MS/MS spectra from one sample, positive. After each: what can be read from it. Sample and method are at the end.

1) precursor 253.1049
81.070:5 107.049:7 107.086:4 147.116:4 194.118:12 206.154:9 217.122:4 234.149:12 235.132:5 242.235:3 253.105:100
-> Tentative composition C11H18NaO5+. The call may need more than this one scan. RT 183 s.

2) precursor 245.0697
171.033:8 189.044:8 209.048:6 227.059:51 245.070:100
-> Reads as metal adduct ion. RT 193 s.

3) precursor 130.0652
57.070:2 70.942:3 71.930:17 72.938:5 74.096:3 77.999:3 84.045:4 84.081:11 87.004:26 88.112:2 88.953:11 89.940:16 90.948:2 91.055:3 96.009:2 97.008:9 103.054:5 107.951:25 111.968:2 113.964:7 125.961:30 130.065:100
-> Tentative composition C9H8N+. Some main peaks are unassigned, so the spectrum may be mixed. RT 188 s.

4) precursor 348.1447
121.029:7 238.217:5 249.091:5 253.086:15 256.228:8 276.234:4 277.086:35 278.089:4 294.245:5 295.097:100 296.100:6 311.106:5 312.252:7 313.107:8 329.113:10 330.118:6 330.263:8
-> C18H22NO6+; most likely C18H18O6 as [M+NH4]+. No structure assigned. RT 189 s.
Possible structures for C18H18O6 [M+NH4]+ (probability): O=C(O)CCc1ccc(O)c(-c2cc(CCC(=O)O)ccc2O)c1: 0.12 | something else: 0.88
Peak formulas, by exact mass: 121.029 C7H5O2+ | 249.091 C17H13O2+ loss of CH9NO4 | 253.086 C16H13O3+ loss of C2H9NO3 | 277.086 C18H13O3+ loss of H9NO3 | 295.097 C18H15O4+ loss of 2 H2O + NH3 | 313.107 C18H17O5+ loss of H2O + NH3

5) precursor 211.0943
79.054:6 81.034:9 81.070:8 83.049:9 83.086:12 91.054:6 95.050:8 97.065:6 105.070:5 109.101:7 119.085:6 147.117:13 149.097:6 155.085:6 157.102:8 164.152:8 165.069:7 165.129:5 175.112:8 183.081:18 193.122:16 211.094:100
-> C9H16NaO4+; most likely C9H16O4 as [M+Na]+. No structure assigned. RT 190 s.
Possible structures for C9H16O4 [M+Na]+ (probability): Azelaic acid, O=C(O)CCCCCCCC(=O)O: 0.08 | Suberic acid monomethyl ester, COC(=O)CCCCCCC(=O)O: 0.04 | something else: 0.88
Peak formulas, by exact mass: 79.054 C6H7+ | 81.034 C5H5O+ | 81.070 C6H9+ | 83.049 C5H7O+ | 83.086 C6H11+ | 91.054 C7H7+ | 95.050 C6H7O+ | 97.065 C6H9O+ | 105.070 C8H9+ | 109.101 C8H13+ | 211.094 C9H16NaO4+ precursor

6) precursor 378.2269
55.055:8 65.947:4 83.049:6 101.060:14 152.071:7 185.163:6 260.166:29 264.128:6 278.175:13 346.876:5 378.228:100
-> Tentative composition C21H32NO5+. This scan alone may not settle the call. RT 189 s.

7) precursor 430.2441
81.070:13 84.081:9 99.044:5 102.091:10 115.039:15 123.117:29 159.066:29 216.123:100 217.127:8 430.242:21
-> Likely COC(=O)CCC(=O)OCCN1C(C)(C)CC(OC(=O)CCC(=O)OC)CC1(C)C (C21H35NO8, [M+H]+). RT 184 s.
Possible structures for C21H35NO8 [M+H]+ (probability): COC(=O)CCC(=O)OCCN1C(C)(C)CC(OC(=O)CCC(=O)OC)CC1(C)C: 0.78 | something else: 0.22
Peak formulas, by exact mass: 81.070 C6H9+ | 84.081 C5H10N+ tetrahydropyridinium (piperidine type) | 99.044 C5H7O2+ | 102.091 C5H12NO+ | 115.039 C5H7O3+ from *C(=O)CCC(=O)OC | 123.117 C9H15+ | 159.066 C7H11O4+ from *CCOC(=O)CCC(=O)OC | 216.123 C10H18NO4+ | 430.242 C21H36NO8+ precursor

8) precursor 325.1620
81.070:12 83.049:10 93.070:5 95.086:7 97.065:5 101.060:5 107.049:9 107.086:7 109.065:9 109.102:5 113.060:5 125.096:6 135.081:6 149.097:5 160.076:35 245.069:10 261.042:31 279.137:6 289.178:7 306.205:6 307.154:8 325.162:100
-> Tentative composition C15H26NaO6+. This scan alone may not settle the call. RT 193 s.

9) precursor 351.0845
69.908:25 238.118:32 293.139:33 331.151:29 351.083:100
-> Tentative composition C18H16NaO6+. This scan alone may not settle the call. RT 187 s.

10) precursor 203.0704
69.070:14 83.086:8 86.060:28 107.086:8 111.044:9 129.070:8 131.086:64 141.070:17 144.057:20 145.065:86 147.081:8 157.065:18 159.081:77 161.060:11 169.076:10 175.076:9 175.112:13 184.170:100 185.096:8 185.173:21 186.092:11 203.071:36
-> Ion formula C12H11O3+; adduct and structure open. RT 184 s.
Peak formulas, by exact mass: 111.044 C6H7O2+ loss of C6H4O | 129.070 C10H9+ loss of C2H2O3 | 131.086 C10H11+ loss of C2O3 | 141.070 C11H9+ loss of CH2O3 | 144.057 C10H8O+• | 145.065 C10H9O+ loss of C2H2O2 | 147.081 C10H11O+ loss of C2O2 | 157.065 C11H9O+ loss of CH2O2 | 159.081 C11H11O+ loss of CO2 | 161.060 C10H9O2+ loss of C2H2O | 175.076 C11H11O2+ loss of CO | 203.071 C12H11O3+ precursor

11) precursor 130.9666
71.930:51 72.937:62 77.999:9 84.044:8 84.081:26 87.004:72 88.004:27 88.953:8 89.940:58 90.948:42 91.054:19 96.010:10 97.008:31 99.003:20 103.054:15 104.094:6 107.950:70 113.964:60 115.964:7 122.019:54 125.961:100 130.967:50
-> Likely iron adduct ion: FeC2H5NO2+. RT 189 s.

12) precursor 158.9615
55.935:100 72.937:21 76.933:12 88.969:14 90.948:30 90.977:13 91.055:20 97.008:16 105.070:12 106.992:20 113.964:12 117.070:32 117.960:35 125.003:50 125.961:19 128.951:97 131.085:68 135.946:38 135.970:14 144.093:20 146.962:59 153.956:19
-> Reads as inorganic or metal-containing ion. RT 188 s.

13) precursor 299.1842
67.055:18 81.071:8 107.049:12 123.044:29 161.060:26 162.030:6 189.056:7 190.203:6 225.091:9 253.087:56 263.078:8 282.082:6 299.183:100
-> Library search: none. No formula scored well. By mass alone: 123.044 C7H7O2+, 107.049 C7H7O+, 67.055 C5H7+. RT 189 s.

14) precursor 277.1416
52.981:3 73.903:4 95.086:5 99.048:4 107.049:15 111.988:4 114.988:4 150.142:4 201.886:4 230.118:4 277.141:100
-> Tentative composition C14H22NaO4+. This ion alone may not settle the call. RT 190 s.

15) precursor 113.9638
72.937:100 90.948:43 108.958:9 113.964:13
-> Likely iron adduct ion: FeC2H4NO+. RT 187 s.

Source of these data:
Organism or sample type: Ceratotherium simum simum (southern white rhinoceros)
Instrument: Q Exactive
Preparation in this study: Feces extracted with methanol-water (1:1); C18 reverse-phase UHPLC; Thermo Q Exactive, positive ESI, data-dependent LC-MS/MS.
Extract: methanol-water (1:1)
Health: healthy
Sex: female
Method: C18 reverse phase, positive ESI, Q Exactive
Material: feces
Latitude and longitude as deposited: 32.88 N, 117.23 W
Setting: zoo
Title: SD Zoo - Rhino fecal samples 2019
Keywords: Rhino, fecal
